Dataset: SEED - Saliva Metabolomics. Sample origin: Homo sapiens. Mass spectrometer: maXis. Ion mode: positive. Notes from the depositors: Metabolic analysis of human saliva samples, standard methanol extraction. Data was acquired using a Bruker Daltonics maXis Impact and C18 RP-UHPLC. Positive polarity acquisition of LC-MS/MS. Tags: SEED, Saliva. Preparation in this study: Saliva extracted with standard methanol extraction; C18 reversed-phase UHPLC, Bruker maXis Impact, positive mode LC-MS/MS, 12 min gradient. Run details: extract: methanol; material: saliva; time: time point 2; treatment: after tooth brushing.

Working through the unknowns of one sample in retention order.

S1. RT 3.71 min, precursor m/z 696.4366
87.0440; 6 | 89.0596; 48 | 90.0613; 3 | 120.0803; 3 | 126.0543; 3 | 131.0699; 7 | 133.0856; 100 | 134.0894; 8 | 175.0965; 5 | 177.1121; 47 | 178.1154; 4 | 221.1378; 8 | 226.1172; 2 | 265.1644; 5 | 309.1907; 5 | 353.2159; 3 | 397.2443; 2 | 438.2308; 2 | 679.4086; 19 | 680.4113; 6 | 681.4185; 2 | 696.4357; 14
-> [M+NH4]+ of C30H62O16, probably HO-PEG15-OH, OCCOCCOCCOCCOCCOCCOCCOCCOCCOCCOCCOCCOCCOCCOCCO. Likely class: Organooxygen compounds.
Peak assignments: 696.4357: C30H66NO16+ precursor | 679.4086: C30H63O16+ (loss of NH3) | 309.1907: C14H29O7+ from *CCOCCOCCOCCOCCOCCOCCO | 265.1644: C12H25O6+ from *CCOCCOCCOCCOCCOCCO | 221.1378: C10H21O5+ from *CCOCCOCCOCCOCCO | 177.1121: C8H17O4+ from *CCOCCOCCOCCO | 175.0965: C8H15O4+ | 133.0856: C6H13O3+ from *CCOCCOCCO | 131.0699: C6H11O3+ | 89.0596: C4H9O2+ from *CCOCCO | 87.0440: C4H7O2+
Chance of each structure for C30H62O16 [M+NH4]+: HO-PEG15-OH, OCCOCCOCCOCCOCCOCCOCCOCCOCCOCCOCCOCCOCCOCCOCCO, p=75% | not listed, p=25%

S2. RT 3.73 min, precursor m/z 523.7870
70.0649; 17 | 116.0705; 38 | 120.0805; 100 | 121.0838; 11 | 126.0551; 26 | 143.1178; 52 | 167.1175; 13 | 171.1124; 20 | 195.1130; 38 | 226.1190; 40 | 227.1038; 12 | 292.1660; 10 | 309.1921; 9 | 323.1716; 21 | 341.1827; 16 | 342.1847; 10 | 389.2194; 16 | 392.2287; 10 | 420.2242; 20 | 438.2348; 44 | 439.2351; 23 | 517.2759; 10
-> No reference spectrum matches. No formula scored well. Fragments with one fitting formula: 143.1178 C7H15N2O+, 126.0551 C6H8NO2+, 120.0805 C8H10N+, 116.0705 C5H10NO2+, 70.0649 C4H8N+.

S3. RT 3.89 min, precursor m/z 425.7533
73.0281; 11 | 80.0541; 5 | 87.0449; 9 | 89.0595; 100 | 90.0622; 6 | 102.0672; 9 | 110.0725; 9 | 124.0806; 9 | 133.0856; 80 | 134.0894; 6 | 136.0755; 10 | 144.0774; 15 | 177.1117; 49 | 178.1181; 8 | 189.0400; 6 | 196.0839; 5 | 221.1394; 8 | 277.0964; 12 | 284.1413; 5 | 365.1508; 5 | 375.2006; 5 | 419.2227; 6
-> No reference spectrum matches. No formula scored well. Fragments with one fitting formula: 89.0595 C4H9O2+, 73.0281 C3H5O2+.

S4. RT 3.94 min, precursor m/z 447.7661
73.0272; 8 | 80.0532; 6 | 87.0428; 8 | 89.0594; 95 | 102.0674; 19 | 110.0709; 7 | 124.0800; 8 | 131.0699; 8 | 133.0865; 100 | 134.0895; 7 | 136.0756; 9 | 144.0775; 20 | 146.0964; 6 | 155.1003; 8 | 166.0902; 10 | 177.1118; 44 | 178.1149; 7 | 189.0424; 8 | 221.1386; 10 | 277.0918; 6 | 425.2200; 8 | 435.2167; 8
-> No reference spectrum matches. No formula scored well. Fragments with one fitting formula: 146.0964 C10H12N+, 136.0756 C8H10NO+, 133.0865 C6H13O3+, 110.0709 C5H8N3+, 89.0594 C4H9O2+.

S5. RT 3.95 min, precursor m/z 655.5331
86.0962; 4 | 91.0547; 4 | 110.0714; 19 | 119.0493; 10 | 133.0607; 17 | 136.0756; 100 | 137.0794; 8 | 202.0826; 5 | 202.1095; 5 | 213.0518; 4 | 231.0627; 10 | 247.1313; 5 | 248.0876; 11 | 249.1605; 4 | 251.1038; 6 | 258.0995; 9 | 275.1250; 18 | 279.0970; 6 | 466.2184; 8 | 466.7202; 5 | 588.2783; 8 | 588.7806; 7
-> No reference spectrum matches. No formula scored well. Fragments with one fitting formula: 136.0756 C8H10NO+, 110.0714 C5H8N3+.

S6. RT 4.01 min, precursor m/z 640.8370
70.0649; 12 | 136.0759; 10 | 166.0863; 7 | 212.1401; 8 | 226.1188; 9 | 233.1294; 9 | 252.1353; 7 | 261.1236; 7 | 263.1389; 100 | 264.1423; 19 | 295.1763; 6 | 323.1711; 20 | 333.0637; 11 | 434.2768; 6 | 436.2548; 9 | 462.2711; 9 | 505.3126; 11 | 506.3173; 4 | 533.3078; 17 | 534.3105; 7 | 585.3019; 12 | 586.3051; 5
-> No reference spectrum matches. No formula scored well. Fragments with one fitting formula: 136.0759 C8H10NO+, 70.0649 C4H8N+.

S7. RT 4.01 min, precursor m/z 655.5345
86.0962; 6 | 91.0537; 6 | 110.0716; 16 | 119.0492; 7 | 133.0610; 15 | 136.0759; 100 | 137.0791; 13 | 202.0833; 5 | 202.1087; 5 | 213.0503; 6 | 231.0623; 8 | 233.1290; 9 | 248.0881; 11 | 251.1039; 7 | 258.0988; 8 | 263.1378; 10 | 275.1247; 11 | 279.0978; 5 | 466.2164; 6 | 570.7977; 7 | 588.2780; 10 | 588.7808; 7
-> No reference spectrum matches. No formula scored well. Fragments with one fitting formula: 136.0759 C8H10NO+, 91.0537 C7H7+, 86.0962 C5H12N+.

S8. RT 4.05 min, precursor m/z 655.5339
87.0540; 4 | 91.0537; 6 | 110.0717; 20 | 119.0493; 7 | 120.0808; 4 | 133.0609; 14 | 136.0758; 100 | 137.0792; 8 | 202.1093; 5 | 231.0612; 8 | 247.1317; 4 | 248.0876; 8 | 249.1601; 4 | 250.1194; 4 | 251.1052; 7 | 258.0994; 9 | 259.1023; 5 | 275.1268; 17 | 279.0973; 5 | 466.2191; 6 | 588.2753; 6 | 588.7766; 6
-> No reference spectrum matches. No formula scored well. Fragments with one fitting formula: 136.0758 C8H10NO+, 91.0537 C7H7+.

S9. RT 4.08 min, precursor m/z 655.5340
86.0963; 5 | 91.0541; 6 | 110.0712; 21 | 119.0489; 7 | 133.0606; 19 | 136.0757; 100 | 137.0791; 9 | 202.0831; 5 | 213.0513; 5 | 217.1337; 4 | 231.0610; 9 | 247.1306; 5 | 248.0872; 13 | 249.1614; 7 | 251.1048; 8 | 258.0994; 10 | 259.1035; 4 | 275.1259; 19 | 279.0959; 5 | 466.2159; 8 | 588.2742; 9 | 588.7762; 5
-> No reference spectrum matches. No formula scored well. Fragments with one fitting formula: 136.0757 C8H10NO+, 110.0712 C5H8N3+, 91.0541 C7H7+, 86.0963 C5H12N+.

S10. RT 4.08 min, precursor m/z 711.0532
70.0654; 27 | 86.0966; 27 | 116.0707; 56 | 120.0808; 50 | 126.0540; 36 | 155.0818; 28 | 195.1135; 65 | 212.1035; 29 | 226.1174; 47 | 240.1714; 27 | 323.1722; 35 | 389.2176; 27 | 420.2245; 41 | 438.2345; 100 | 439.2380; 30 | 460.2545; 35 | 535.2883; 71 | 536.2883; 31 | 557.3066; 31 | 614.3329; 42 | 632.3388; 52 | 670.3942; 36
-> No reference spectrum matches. No formula scored well. Fragments with one fitting formula: 155.0818 C7H11N2O2+, 120.0808 C8H10N+, 116.0707 C5H10NO2+, 86.0966 C5H12N+, 70.0654 C4H8N+.

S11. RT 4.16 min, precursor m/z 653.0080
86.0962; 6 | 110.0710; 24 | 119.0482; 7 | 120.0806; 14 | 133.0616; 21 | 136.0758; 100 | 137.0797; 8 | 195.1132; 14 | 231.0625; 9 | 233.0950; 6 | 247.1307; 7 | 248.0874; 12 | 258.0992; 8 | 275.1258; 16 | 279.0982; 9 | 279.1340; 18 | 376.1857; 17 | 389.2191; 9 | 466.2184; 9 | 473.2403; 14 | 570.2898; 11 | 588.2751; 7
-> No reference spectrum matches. No formula scored well. Fragments with one fitting formula: 136.0758 C8H10NO+, 120.0806 C8H10N+, 110.0710 C5H8N3+, 86.0962 C5H12N+.

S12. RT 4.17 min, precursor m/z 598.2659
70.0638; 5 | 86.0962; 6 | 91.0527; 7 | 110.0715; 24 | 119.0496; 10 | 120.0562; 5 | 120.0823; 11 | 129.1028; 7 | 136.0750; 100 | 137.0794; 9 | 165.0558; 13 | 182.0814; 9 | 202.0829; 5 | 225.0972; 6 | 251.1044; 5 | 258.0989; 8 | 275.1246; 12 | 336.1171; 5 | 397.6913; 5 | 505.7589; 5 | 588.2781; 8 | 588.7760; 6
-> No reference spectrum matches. No formula scored well. Fragments with one fitting formula: 129.1028 C6H13N2O+, 86.0962 C5H12N+.

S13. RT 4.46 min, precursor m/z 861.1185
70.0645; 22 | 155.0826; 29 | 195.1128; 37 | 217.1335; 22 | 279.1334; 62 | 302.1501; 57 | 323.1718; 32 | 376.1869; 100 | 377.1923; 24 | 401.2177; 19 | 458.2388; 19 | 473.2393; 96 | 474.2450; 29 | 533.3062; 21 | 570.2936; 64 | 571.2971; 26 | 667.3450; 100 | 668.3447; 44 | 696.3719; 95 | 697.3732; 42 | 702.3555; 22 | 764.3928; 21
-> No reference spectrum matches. No formula scored well. Fragments with one fitting formula: 70.0645 C4H8N+.

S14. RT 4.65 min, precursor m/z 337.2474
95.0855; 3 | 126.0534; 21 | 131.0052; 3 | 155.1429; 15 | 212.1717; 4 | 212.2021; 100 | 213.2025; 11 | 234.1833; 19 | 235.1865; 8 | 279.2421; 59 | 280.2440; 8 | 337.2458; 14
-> Ion formula C17H34N2NaO3+; adduct and structure open. Another ion of the same compound would help confirm this.
Peak assignments: 337.2458: C17H34N2NaO3+ precursor | 234.1833: C13H25NNaO+ | 155.1429: C10H19O+ | 126.0534: C4H9NNaO2+

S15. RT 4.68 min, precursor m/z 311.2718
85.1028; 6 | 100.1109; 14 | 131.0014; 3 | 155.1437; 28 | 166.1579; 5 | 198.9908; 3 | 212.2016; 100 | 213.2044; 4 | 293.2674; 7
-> Best ion formula, uncertain: C18H35N2O2+. This scan alone may not settle the call.
Peak assignments: 212.2016: C13H26NO+ (loss of C5H9NO) | 155.1437: C10H19O+
Chance of each structure for C18H34N2O2 [M+H]+: 1,8-diazacycloicosane-9,20-dione, O=C1CCCCCCCCCCC(=O)NCCCCCCN1, p=33% | not listed, p=67%
